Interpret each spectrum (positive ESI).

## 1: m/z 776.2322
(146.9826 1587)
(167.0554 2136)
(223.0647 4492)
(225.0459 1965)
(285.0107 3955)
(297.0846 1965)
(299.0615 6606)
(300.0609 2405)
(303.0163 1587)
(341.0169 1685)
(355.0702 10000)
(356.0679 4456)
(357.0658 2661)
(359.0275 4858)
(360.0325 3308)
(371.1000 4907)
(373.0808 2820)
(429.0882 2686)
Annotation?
Likely siloxane background ion. Eluted at 7.4 min.

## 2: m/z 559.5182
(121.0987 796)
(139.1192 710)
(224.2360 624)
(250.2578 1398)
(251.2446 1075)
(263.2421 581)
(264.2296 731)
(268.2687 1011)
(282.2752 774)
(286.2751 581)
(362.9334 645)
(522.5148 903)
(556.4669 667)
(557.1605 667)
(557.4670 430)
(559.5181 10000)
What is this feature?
Composition C34H68N2NaO2+; not identified further. This ion alone may not settle the call. Eluted at 7.4 min.

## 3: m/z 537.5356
(77.1027 528)
(94.0406 487)
(135.1122 487) = C5H15N2O2+
(224.2444 555)
(236.1828 514)
(236.2379 3396) = C16H30N+
(237.2424 920)
(252.2731 812)
(254.2464 1516)
(256.2566 501)
(262.2590 582)
(264.2719 2328)
(280.2668 582)
(281.2949 2328) = C18H37N2+
(282.2788 10000) = C18H36NO+
(283.2810 2355)
(299.3042 3032)
(300.2728 609)
Annotation?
Ion formula probably C34H69N2O2+. Eluted at 7.5 min.
Candidates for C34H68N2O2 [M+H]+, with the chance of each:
0.23 N-[2-(hexadecanoylamino)ethyl]hexadecanamide, CCCCCCCCCCCCCCCC(=O)NCCNC(=O)CCCCCCCCCCCCCCC
0.77 something else

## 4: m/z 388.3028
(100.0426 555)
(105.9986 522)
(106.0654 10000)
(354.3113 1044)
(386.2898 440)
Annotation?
Candidate ion formulas, none certain: C25H42NS+ (50% of fragment height). Small ions: 106.0654 C7H8N+. Eluted at 7.5 min.

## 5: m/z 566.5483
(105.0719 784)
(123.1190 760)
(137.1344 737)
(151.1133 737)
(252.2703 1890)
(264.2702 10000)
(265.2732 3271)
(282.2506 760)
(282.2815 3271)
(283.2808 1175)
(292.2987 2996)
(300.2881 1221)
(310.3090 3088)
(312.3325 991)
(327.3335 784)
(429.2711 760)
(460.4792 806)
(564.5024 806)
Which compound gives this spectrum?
Ion formula probably C36H72NO3+. Eluted at 7.5 min.

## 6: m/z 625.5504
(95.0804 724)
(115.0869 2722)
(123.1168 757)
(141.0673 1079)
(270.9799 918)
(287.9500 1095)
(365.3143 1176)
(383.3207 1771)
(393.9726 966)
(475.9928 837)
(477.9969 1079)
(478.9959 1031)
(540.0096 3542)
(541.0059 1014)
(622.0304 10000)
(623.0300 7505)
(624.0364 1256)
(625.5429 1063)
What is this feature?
Composition C37H73N2O5+; not identified further. Some main peaks are unassigned, so the spectrum may be mixed. Eluted at 7.6 min.

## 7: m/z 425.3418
(105.0685 648)
(107.0832 718)
(135.0786 683)
(137.0954 1282) = C9H13O+
(149.0963 2118) = C10H13O+
(162.0669 551)
(163.1139 1937)
(165.0912 10000) = C10H13O2+
(173.0947 544)
(175.1125 571) = C12H15O+
(177.0911 2202) = C11H13O2+
(177.1277 969) = C12H17O+
(189.1268 795) = C13H17O+
(191.1079 2202)
(201.1257 1387)
(205.1225 1854) = C13H17O2+
(229.1553 578)
(233.1544 502) = C15H21O2+
Identity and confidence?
[M+H]+ of C29H44O2; best candidate, uncertain: alpha-Tocotrienol, CC(C)=CCCC(C)=CCCC(C)=CCCC1(C)CCc2c(C)c(O)c(C)c(C)c2O1. Eluted at 7.6 min.
Candidates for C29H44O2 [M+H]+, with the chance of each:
0.66 alpha-Tocotrienol, CC(C)=CCCC(C)=CCCC(C)=CCCC1(C)CCc2c(C)c(O)c(C)c(C)c2O1
0.34 something else

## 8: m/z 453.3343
(186.9866 499)
(187.0375 10000) = C9H8NaO3+
(188.0072 555)
(188.0385 1589)
(203.1146 721)
(205.0467 499)
(217.1065 629)
(228.0683 555)
(242.1339 573)
(297.2508 610)
(413.2771 407)
(450.3726 1109)
(453.3332 2181) = C28H46NaO3+ precursor
Identity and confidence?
Ion formula probably C28H46NaO3+. This ion alone may not settle the call. Eluted at 7.7 min.

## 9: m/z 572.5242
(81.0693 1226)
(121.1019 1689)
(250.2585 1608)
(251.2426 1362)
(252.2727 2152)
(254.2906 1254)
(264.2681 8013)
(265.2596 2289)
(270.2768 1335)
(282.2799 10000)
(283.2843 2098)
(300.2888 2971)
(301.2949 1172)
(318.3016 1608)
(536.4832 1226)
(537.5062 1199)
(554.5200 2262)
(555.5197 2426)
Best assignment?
Likely formula C34H69NO5 ([M+H]+, ion C34H70NO5+). Eluted at 7.7 min.

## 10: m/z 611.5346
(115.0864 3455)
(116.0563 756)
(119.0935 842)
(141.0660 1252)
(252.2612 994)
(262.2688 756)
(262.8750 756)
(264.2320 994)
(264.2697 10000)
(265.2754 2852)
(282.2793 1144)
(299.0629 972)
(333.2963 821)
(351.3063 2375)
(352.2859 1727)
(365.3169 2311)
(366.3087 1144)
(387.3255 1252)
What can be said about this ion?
Ion formula probably C36H71N2O5+. Eluted at 7.7 min.

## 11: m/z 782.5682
(86.0967 688) = C5H12N+
(100.0826 349)
(110.1034 371)
(125.0980 392)
(146.9827 1431)
(148.0054 403)
(165.0997 519)
(184.0737 10000) = C5H15NO4P+
(185.0766 540)
(472.8977 413)
(496.3156 349)
(536.5413 360)
(593.3643 360)
(597.4935 349)
(617.4156 434) = C33H62O8P+
(716.4421 381)
(780.5005 381)
(780.5462 445)
Best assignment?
Probably PC 36:4, C44H80NO8P, as [M+H]+. Eluted at 7.7 min.

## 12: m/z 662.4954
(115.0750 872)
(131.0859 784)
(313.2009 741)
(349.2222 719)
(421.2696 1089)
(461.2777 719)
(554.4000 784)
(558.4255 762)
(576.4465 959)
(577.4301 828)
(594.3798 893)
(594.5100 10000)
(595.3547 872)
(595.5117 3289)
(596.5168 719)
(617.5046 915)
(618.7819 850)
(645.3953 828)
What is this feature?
Small ions: 131.0859 C10H11+, 115.0750 C6H11O2+. Eluted at 7.7 min.

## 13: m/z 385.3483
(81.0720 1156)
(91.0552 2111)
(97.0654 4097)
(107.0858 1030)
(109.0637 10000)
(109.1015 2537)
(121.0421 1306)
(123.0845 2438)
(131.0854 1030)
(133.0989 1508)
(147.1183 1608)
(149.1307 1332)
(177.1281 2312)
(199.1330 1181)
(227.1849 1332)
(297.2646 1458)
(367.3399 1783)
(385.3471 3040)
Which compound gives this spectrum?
Small ions: 131.0854 C10H11+, 109.1015 C8H13+, 107.0858 C8H11+, 97.0654 C6H9O+. Eluted at 7.8 min.

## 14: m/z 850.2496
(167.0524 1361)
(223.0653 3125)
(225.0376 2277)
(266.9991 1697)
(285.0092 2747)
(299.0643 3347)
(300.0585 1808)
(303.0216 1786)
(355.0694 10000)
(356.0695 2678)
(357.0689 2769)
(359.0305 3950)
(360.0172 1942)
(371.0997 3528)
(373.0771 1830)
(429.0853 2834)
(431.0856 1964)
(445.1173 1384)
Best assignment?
Likely siloxane background ion. This scan alone may not settle the call. Eluted at 7.9 min.

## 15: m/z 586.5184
(93.0602 656)
(121.0990 941)
(183.1083 773)
(211.1911 622)
(222.2243 538)
(252.2648 975)
(262.2620 538)
(264.2686 10000) = C18H34N+
(265.2739 2571)
(266.2631 588)
(282.2819 1361)
(496.3094 588)
(515.3746 588)
(558.0217 723)
(568.5009 336)
(568.5388 437)
(584.4699 336)
What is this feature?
Probably Cer 38:5;O2, C38H67NO3, as [M+H]+. This scan alone may not settle the call. Eluted at 7.9 min.

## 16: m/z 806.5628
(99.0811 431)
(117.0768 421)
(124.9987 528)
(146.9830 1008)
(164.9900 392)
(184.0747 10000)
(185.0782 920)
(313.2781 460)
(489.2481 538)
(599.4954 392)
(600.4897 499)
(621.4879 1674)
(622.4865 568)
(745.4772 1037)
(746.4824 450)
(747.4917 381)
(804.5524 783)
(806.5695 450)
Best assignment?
Ion formula probably C44H82NNaO8P+. This scan alone may not settle the call. Eluted at 8.0 min.

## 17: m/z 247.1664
(83.0592 1022)
(107.0598 1750) = C6H7N2+
(124.0861 10000) = C6H10N3+
(124.1221 420)
(125.0852 700)
(148.0873 3250) = C8H10N3+
(149.0836 700)
(149.1260 602)
(155.0704 448)
(165.1133 1709) = C8H13N4+
(166.1151 378)
(189.1137 966) = C10H13N4+
(190.0950 588)
(203.1572 490)
(233.1702 420)
(245.2046 420)
Identity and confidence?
Ion formula probably C12H19N6+. This spectrum alone may not be enough to confirm it. Eluted at 8.0 min.

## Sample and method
Species: Mus musculus
Mass spectrometer: impact
Sample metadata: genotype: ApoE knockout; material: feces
Title: ApoE-Knockout Mice Hypoxia Antibiotics
MassIVE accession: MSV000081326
